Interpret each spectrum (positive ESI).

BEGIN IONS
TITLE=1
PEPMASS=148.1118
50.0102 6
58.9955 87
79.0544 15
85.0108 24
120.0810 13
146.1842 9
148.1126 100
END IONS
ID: No confident match or formula. The spectrum may be mixed. Observed at 317 s. Collision energy 53.

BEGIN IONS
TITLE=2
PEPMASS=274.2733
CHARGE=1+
55.0547 58 C4H7+
57.0702 21 C4H9+
58.0655 67 C3H8N+
62.0604 29 C2H8NO+
69.0702 29 C5H9+
83.0854 22 C6H11+
91.9516 21
154.1749 21
234.8850 21
274.2745 100 precursor
END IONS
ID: C16H36NO2+; most likely C16H35NO2 as [M+H]+. No structure assigned. Observed at 320 s. Collision energy 53.
Chance of each structure for C16H35NO2 [M+H]+: 0.06 2-hydroxy-N,N-dimethyltetradecan-1-amine oxide, CCCCCCCCCCCCC(O)C[N+](C)(C)[O-]; 0.06 14-hydroxy-N,N-dimethyltetradecan-1-amine oxide, C[N+](C)([O-])CCCCCCCCCCCCCCO; 0.88 not listed

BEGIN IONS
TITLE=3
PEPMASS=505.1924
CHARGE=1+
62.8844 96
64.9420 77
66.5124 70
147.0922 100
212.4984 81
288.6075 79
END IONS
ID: Best ion formula, uncertain: C24H33N4O4S2+. Another ion of the same compound would help confirm this. Some main peaks are unassigned, so the spectrum may be mixed. Observed at 357 s. Collision energy 53.

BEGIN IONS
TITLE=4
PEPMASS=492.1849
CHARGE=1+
55.0183 8 C3H3O+
66.9016 6
68.9550 6
79.0547 33 C6H7+
91.0542 10 C7H7+
93.8680 8
95.0495 34 C6H7O+
97.0942 7
100.9554 7
103.0546 12 C8H7+
103.8899 6
105.0448 8
105.0703 29 C8H9+
107.0495 100 C7H7O+
117.0704 8 C9H9+
133.0652 38 C9H9O+
145.0650 17 C10H9O+
147.0735 8
160.8038 7
263.1119 7
299.1291 39 C18H19O4+
END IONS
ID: Tentatively Enterolactone 3'-glucuronide, O=C1OCC(Cc2cccc(O)c2)C1Cc1cccc(OC2OC(C(=O)O)C(O)C(O)C2O)c1 or a related isomer (C24H26O10, [M+NH4]+). Likely class: Lignan glycosides. Observed at 363 s. Collision energy 53.
Chance of each structure for C24H26O10 [M+NH4]+: 0.15 Enterolactone 3''-glucuronide, O=C1OCC(Cc2cccc(OC3OC(C(=O)O)C(O)C(O)C3O)c2)C1Cc1cccc(O)c1; 0.14 Enterolactone 3'-glucuronide, O=C1OCC(Cc2cccc(O)c2)C1Cc1cccc(OC2OC(C(=O)O)C(O)C(O)C2O)c1; 0.71 not listed

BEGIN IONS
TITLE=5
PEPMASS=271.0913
55.0184 8 C3H3O+
57.0339 15 C3H5O+
78.0340 23 C5H4N+
94.0292 14 C5H4NO+
122.0245 12 C6H4NO2+
122.9105 7
139.0509 60 C6H7N2O2+
140.0348 100 C6H6NO3+
END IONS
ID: C11H15N2O6+; most likely C11H14N2O6 as [M+H]+. No structure assigned. Observed at 364 s. Collision energy 53.
Chance of each structure for C11H14N2O6 [M+H]+: 0.14 1 Beta-ribofuranosylpyridin-4-one 3-carboxamide, NC(=O)c1cn(C2OC(CO)C(O)C2O)ccc1=O; 0.06 NC(=O)c1cccn(C2OC(CO)C(O)C2O)c1=O; 0.80 not listed

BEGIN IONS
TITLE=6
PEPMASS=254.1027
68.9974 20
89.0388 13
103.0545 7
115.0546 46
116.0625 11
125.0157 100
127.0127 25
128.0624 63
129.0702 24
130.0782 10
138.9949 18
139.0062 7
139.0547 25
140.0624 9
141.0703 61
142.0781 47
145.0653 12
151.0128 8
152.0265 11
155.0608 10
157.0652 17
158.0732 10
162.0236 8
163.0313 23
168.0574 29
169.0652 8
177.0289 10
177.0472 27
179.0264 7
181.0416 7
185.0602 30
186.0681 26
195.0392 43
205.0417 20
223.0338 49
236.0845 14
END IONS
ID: Best ion formula, uncertain: C12H17N2O2S+. What was isolated is the M+1 isotope of that ion. The spectrum may be mixed. Observed at 373 s. Collision energy 53.

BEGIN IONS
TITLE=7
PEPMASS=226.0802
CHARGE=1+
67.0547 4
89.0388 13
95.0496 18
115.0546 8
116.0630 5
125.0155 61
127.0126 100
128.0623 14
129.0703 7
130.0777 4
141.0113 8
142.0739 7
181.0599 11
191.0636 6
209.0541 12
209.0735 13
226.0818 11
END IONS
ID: The ion is C12H15ClNO+. What was isolated is the M+2 isotope of that ion. The spectrum may be mixed. Observed at 380 s. Collision energy 53.

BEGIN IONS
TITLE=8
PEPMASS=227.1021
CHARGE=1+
53.0391 8 C4H5+
57.9051 6
59.0268 7
65.0390 7 C5H5+
89.0391 11 C7H5+
90.0423 18
91.9503 10
95.0493 28 C6H7O+
96.0526 25
125.0158 81
126.0190 100 C5H4NO3+
127.0127 13
128.0154 14
128.0621 9
141.0105 15
142.0143 15 C5H4NO4+ (C5H11N lost)
161.1833 9
185.0609 13
188.7975 9
192.0650 20
210.0774 26 C10H12NO4+ (NH3 lost)
216.0845 10
END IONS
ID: Best ion formula, uncertain: C10H15N2O4+. Observed at 391 s. Collision energy 53.
Chance of each structure for C10H14N2O4 [M+H]+: 0.14 Porphobilinogen, NCc1[nH]cc(CCC(=O)O)c1CC(=O)O; 0.86 not listed

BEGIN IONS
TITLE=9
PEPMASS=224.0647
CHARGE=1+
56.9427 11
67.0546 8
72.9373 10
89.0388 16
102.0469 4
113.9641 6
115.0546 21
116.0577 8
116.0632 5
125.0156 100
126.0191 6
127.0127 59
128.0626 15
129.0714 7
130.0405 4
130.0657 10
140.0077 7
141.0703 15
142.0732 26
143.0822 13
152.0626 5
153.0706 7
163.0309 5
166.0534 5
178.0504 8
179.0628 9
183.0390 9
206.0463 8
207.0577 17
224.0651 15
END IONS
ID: The ion is C12H13ClNO+. What was isolated is the M+2 isotope of that ion. The spectrum may be mixed. Observed at 400 s. Collision energy 53.

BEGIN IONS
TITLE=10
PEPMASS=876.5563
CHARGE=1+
65.0388 17 C5H5+
67.0546 61 C5H7+
69.0702 7 C5H9+
71.0856 7 C5H11+
79.0545 57 C6H7+
81.0701 30 C6H9+
81.0744 4
91.0545 96 C7H7+
91.9498 22
93.0702 14 C7H9+
95.0493 36 C6H7O+
95.0858 14 C7H11+
98.9846 10 H4O4P+
105.0451 12
105.0706 20 C8H9+
105.0767 4
115.0546 9 C9H7+
117.0702 7 C9H9+
128.0619 5
248.8425 4
428.4231 4
582.9136 5
599.4147 8
599.5046 100 C39H67O4+
END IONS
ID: Best ion formula, uncertain: C45H83NO13P+. Observed at 420 s. Collision energy 53.

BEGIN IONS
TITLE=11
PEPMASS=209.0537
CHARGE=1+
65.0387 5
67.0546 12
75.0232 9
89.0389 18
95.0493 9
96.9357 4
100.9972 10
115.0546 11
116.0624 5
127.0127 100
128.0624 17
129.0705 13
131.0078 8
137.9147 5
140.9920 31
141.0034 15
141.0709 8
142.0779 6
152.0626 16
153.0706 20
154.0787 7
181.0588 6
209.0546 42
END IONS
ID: The ion is C12H12ClO+. What was isolated is the M+2 isotope of that ion. Observed at 424 s. Collision energy 53.

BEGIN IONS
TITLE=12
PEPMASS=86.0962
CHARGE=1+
56.0499 44 C3H6N+ (C2H6 lost)
57.0578 6
58.0656 15 C3H8N+ (C2H4 lost)
69.0701 9 C5H9+ (NH3 lost)
70.0654 5 C4H8N+ (CH4 lost)
71.0732 100
86.0967 79 precursor
END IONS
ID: The ion is C5H12N+. This scan alone may not settle the call. Observed at 443 s. Collision energy 53.

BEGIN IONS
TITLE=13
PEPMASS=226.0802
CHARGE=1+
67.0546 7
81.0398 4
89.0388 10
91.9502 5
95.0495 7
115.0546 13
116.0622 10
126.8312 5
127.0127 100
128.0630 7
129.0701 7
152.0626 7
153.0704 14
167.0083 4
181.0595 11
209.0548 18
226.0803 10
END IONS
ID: The ion is C12H15ClNO+. What was isolated is the M+2 isotope of that ion. Observed at 443 s. Collision energy 53.

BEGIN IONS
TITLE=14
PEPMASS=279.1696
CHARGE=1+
67.9450 9
86.0966 100 C5H12N+
91.9509 30
103.0546 15 C8H7+
120.0813 26 C8H10N+
125.0158 50
238.1008 19
279.1704 19 precursor
END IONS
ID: C15H23N2O3+; most likely C15H22N2O3 as [M+H]+. No structure assigned. Likely class: Carboxylic acids and derivatives. Observed at 460 s. Collision energy 53.
Chance of each structure for C15H22N2O3 [M+H]+: 0.07 H-Leu-Phe-OH, CC(C)CC(N)C(=O)NC(Cc1ccccc1)C(=O)O; 0.03 H-Ile-Phe, CCC(C)C(N)C(=O)NC(Cc1ccccc1)C(=O)O; 0.90 not listed

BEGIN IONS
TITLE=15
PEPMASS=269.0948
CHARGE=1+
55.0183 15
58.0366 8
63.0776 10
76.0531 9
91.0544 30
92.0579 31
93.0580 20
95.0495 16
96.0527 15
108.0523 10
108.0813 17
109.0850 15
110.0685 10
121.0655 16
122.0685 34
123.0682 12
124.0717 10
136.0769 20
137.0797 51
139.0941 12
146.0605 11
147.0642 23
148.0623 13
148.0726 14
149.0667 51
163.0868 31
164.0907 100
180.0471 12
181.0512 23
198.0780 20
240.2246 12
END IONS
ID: The ion is C12H17N2O3S+. This scan alone may not settle the call. Observed at 463 s. Collision energy 53.

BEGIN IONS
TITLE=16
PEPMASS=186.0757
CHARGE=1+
53.0391 24 C4H5+
55.0184 16 C3H3O+
56.0500 19 C3H6N+
58.9953 39
60.0449 17 C2H6NO+
62.9295 18
65.0389 37 C5H5+
68.0497 23 C4H6N+
69.0338 23 C4H5O+
70.0655 32 C4H8N+
71.9899 15
80.0496 44 C5H6N+
81.0338 21 C5H5O+
95.0503 17 C6H7O+ (C2H5NO3 lost)
96.0447 65 C5H6NO+ (C3H6O3 lost)
98.0606 30 C5H8NO+ (C3H4O3 lost)
99.0267 27
112.0218 18
126.0555 40 C6H8NO2+ (C2H4O2 lost)
138.0547 29 C7H8NO2+ (CH4O2 lost)
140.0529 100
144.0660 49 C6H10NO3+ (C2H2O lost)
END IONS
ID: The ion is C8H12NO4+. Observed at 467 s. Collision energy 53.

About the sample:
Species: Rattus norvegicus
Instrument: Thermo Q Exactive Orbitrap
Time: 3 weeks treatment
Material: serum
Treatment: vehicle (saline)
Health: control (group housed)
Sample: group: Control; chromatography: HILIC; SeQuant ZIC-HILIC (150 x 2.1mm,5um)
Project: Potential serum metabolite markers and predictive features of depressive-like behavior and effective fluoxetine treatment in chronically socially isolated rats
